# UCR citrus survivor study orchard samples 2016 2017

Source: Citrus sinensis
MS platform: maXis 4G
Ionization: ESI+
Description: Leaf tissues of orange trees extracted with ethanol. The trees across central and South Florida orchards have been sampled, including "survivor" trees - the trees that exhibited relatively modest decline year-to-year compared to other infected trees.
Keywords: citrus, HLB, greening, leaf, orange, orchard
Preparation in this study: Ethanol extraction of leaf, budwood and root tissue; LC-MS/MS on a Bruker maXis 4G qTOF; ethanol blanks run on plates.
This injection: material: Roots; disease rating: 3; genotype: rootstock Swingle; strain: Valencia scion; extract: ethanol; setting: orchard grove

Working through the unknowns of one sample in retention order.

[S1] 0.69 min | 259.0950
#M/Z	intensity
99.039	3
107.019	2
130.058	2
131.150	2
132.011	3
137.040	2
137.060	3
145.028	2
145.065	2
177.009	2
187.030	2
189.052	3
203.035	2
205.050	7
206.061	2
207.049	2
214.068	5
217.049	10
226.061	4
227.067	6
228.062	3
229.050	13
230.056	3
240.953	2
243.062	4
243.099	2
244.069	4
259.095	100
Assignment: Composition C15H15O4+; not identified further.

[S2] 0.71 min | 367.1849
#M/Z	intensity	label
116.047	1
132.080	1	C9H10N+
137.032	1	C6H5N2O2+
155.084	1
160.075	20	C10H10NO+
161.081	1
166.049	1
177.051	1	C5H9N2O5+ (C13H18O lost)
177.180	1
184.061	1
185.044	1	C8H9O5+ (C10H18N2O lost)
201.098	1
203.049	1
213.137	1
233.065	1
234.987	1
236.972	1
252.053	1
260.111	1
265.954	1
288.015	1
321.332	1
322.088	2
322.127	9	C16H20NO6+ (C2H7N lost)
323.132	2
324.027	1
365.105	6
367.184	100	precursor
Assignment: Likely formula C18H26N2O6 ([M+H]+, ion C18H27N2O6+). Estimated probability 0.89.
Candidates for C18H26N2O6 [M+H]+, with the chance of each: CN(C)CCc1c[nH]c2ccc(OC3OC(CO)C(O)C(O)C3O)cc12, p=0.50; CN(C)CCc1c[nH]c2cc(OC3OC(CO)C(O)C(O)C3O)ccc12, p=0.18; CN(C)CCc1c[nH]c2cccc(OC3(CO)OC(CO)C(O)C3O)c12, p=0.04; not listed, p=0.28

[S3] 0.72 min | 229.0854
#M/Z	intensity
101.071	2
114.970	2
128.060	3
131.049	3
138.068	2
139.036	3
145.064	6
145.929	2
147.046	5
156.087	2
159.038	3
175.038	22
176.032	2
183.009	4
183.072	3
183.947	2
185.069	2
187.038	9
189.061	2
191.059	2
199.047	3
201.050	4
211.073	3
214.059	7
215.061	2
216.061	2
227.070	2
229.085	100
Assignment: Composition C14H13O3+; not identified further.

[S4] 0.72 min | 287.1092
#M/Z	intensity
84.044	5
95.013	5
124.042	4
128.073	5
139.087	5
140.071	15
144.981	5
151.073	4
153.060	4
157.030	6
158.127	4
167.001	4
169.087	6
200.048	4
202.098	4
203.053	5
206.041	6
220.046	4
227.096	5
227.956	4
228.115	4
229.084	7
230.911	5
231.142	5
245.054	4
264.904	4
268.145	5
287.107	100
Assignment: Fragments with one fitting formula: 140.071 C7H10NO2+, 139.087 C7H11N2O+, 95.013 C5H3O2+, 84.044 C4H6NO+. Possible markers: 84.044 (glutamate or glutamine fragment).

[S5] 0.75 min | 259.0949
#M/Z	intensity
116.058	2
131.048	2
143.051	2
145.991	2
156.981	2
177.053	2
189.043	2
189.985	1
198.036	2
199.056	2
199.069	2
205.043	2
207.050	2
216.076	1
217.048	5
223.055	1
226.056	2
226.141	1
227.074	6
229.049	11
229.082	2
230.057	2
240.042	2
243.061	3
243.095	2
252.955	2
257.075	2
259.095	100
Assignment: Likely formula C15H14O4 ([M+H]+, ion C15H15O4+).

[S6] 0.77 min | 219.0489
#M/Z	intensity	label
75.007	25	C2H3O3+ (C6H8O4 lost)
95.012	8	C5H3O2+ (C3H8O5 lost)
97.065	6	C6H9O+ (C2H2O6 lost)
103.037	45	C4H7O3+ (C4H4O4 lost)
104.044	8
115.050	6
117.022	32
117.065	10
120.040	14
121.013	4	C3H5O5+ (C5H6O2 lost)
130.046	6
130.075	6
143.995	6
145.011	81	C5H5O5+ (C3H6O2 lost)
145.044	7
146.021	8
147.023	5
159.058	9
172.983	5
173.047	6
195.047	5
200.101	6
202.050	5
203.085	8
205.012	8
206.131	16
209.053	8
219.050	100	precursor
Assignment: Tentative composition C8H11O7+. The call may need more than this one scan. Estimated probability 0.57.

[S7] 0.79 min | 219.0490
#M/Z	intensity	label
86.097	4
89.013	5
89.026	7
103.038	25	C4H7O3+ (C4H4O4 lost)
117.017	8	C4H5O4+ (C4H6O3 lost)
117.054	4	C5H9O3+ (C3H2O4 lost)
118.021	4
121.103	6
125.965	5
132.042	4
139.041	5
144.959	5
145.013	100	C5H5O5+ (C3H6O2 lost)
146.020	9
147.034	5
154.933	4
161.066	4
163.031	8
171.995	4
172.091	5
175.067	5
189.132	8
196.925	7
199.116	5
200.064	5
202.018	8
206.130	7
219.047	57	precursor
Assignment: Tentative composition C8H11O7+. The call may need more than this one scan. Estimated probability 0.55.

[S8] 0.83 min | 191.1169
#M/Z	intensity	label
115.049	2
125.986	3
133.050	5
148.075	17	C9H10NO+ (C2H5N lost)
149.010	2
159.064	2
160.075	100	C10H10NO+ (CH5N lost)
161.077	8
187.066	3
191.116	31	precursor
Assignment: Likely formula C11H14N2O ([M+H]+, ion C11H15N2O+). Likely class: Indoles and derivatives. This scan alone may not settle the call. Estimated probability 0.93.
Candidates for C11H14N2O [M+H]+, with the chance of each: N-Methylserotonin, CNCCc1c[nH]c2ccc(O)cc12, p=0.22; Norpsilocin, CNCCc1c[nH]c2cccc(O)c12, p=0.06; alline, CN1CCC2(O)c3ccccc3NC12, p=0.04; not listed, p=0.68

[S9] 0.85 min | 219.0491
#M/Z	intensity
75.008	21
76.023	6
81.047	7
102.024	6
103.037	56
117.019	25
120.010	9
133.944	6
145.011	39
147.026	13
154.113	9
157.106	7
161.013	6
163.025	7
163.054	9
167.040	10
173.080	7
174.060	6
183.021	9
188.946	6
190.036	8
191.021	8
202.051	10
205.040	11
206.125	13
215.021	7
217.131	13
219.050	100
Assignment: Tentative composition C8H11O7+. The call may need more than this one scan.

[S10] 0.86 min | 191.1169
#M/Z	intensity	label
86.031	8
143.074	9
143.992	6
160.075	100	C10H10NO+ (CH5N lost)
161.080	6
162.006	8
167.033	7
170.959	9
176.041	5
182.993	7
188.964	8
191.119	26
Assignment: Likely formula C11H14N2O ([M+H]+, ion C11H15N2O+). Estimated probability 0.85.
Candidates for C11H14N2O [M+H]+, with the chance of each: N-Methylserotonin, CNCCc1c[nH]c2ccc(O)cc12, p=0.32; Norpsilocin, CNCCc1c[nH]c2cccc(O)c12, p=0.04; 1-(5-methoxy-1H-indol-3-yl)-N-methylmethanamine, CNCc1c[nH]c2ccc(OC)cc12, p=0.03; not listed, p=0.61

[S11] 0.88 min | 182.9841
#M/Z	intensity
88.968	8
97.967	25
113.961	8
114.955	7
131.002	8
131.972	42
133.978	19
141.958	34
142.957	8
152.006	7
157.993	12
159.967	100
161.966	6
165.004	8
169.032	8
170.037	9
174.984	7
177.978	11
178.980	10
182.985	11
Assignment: Likely inorganic or metal-containing ion. Estimated probability 0.80.

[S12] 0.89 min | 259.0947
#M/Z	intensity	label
111.009	2
116.067	2
130.058	2
147.083	2
149.059	2	C9H9O2+ (C6H6O2 lost)
159.079	2	C11H11O+ (C4H4O3 lost)
161.055	2
171.003	2
180.148	3
189.054	6	C11H9O3+ (C4H6O lost)
198.131	2
201.053	4	C12H9O3+ (C3H6O lost)
201.090	2	C13H13O2+ (C2H2O2 lost)
205.047	5	C11H9O4+ (C4H6 lost)
207.015	3
217.045	10
217.085	2	C13H13O3+ (C2H2O lost)
218.047	2
227.070	5	C14H11O3+ (CH4O lost)
228.077	3
229.048	23	C13H9O4+ (C2H6 lost)
230.046	2
243.099	2
244.073	3
249.045	2
250.085	2
252.959	3
259.095	100	precursor
Assignment: Tentative composition C15H15O4+. Estimated probability 0.87.
Candidates for C15H14O4 [M+H]+, with the chance of each: 5-Methoxyseselin, COc1cc2c(c3oc(=O)ccc13)C=CC(C)(C)O2, p=0.15; 4-methoxy-8,8-dimethylpyrano[2,3-f]chromen-2-one, COc1cc(=O)oc2c3c(ccc12)OC(C)(C)C=C3, p=0.04; Alloxanthoxyletin, COc1cc2oc(=O)ccc2c2c1C=CC(C)(C)O2, p=0.03; not listed, p=0.78

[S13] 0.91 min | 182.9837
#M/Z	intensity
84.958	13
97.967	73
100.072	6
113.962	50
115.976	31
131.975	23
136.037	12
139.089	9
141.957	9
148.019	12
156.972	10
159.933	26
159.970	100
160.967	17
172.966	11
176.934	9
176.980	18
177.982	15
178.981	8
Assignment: Likely inorganic or metal-containing ion. Estimated probability 0.80.

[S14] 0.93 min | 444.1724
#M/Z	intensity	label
120.078	8
122.029	6
127.035	10
136.060	79
145.046	11
155.048	7	C11H7O+
195.061	6	C5H11N2O6+
197.014	9
197.073	10
219.128	7
219.981	8	C4H2N3O8+
229.110	10	C5H17N4O6+
232.078	7
256.992	7	C9H5O9+ (C8H21N5 lost)
268.097	7
282.119	11
287.054	6
290.018	7
292.035	8
333.068	8
361.097	8
403.109	6
405.446	7
421.696	7
427.164	9
442.117	9
442.141	9
444.173	100	precursor
Assignment: Likely formula C17H25N5O9 ([M+H]+, ion C17H26N5O9+). Likely class: Purine nucleosides. This scan alone may not settle the call. Estimated probability 0.88.
Candidates for C17H25N5O9 [M+H]+, with the chance of each: COC1C(OC2OC(CO)C(O)C(O)C2O)C(CO)OC1n1cnc2c(N)ncnc21 (in silico), p=0.05; COC1C(CO)OC(n2cnc3c(N)ncnc32)C1OC1OC(CO)C(O)C(O)C1O (in silico), p=0.05; not listed, p=0.90

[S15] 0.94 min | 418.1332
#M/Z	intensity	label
106.060	1
108.079	9	C7H10N+
123.067	2
124.074	5	C7H10NO+
127.036	2
134.060	1	C8H8NO+
136.076	5	C8H10NO+
137.081	1
145.045	2
150.047	2
152.069	19	C8H10NO2+
166.024	1
168.065	4	C8H10NO3+
170.080	5	C8H12NO3+
175.023	1	C6H7O6+
231.049	1	C9H11O7+ (C8H13NO4 lost)
314.120	2	C14H20NO7+ (C3H4O4 lost)
321.892	1
322.083	1
332.134	5	C14H22NO8+ (C3H2O3 lost)
338.122	2	C16H20NO7+ (CH4O4 lost)
356.134	4	C16H22NO8+ (CH2O3 lost)
374.145	5	C16H24NO9+ (CO2 lost)
396.111	2
400.126	4
401.121	2
415.141	2
418.132	100	precursor
Assignment: [M+H]+ of C17H23NO11; probably Cc1ncc(COC2OC(COC(=O)CC(=O)O)C(O)C(O)C2O)c(CO)c1O or a near isomer. Likely class: Pyridines and derivatives. Estimated probability 0.71.
Candidates for C17H23NO11 [M+H]+, with the chance of each: Cc1ncc(COC2OC(COC(=O)CC(=O)O)C(O)C(O)C2O)c(CO)c1O, p=0.71; not listed, p=0.29

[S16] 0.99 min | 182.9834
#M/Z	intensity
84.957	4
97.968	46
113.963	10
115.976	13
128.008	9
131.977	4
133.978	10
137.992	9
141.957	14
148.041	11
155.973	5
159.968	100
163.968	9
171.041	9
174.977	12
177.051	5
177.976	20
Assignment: Likely inorganic or metal-containing ion. Estimated probability 0.80.

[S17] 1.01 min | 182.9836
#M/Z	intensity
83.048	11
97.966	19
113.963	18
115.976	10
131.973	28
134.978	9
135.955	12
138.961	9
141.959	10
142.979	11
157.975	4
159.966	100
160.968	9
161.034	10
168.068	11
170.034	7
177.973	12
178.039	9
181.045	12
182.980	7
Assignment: Likely inorganic or metal-containing ion. Estimated probability 0.80.

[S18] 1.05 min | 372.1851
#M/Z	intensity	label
75.042	7	C3H7O2+
85.028	33	C4H5O2+
127.037	58	C6H7O3+
129.053	24	C6H9O3+
130.048	7
139.040	6
145.046	10
147.043	12	C9H7O2+
147.063	100	C6H11O4+
148.068	10
164.090	21	C6H14NO4+
177.000	7	C5H5O7+ (C9H25NO3 lost)
180.092	12
209.103	6
222.054	7
226.127	9	C8H20NO6+ (C6H10O4 lost)
229.061	6
273.105	8
309.090	7
309.115	6	C12H21O9+ (C2H9NO lost)
327.156	22
328.160	8
336.077	9
345.067	10
347.021	8
354.889	8
356.112	9
372.184	10	precursor
Assignment: Composition C14H30NO10+; not identified further. Likely class: Organooxygen compounds. This scan alone may not settle the call. Estimated probability 0.97.

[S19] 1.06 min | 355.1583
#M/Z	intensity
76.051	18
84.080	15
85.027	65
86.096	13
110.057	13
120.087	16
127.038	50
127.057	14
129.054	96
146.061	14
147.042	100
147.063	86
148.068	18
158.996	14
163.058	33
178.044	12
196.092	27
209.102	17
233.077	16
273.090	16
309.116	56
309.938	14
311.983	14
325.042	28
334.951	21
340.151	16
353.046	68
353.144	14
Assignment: Precursor loses C2H6O to 309.116, C6H10O4 to 209.102. Fragments with one fitting formula: 86.096 C5H12N+, 84.080 C5H10N+.
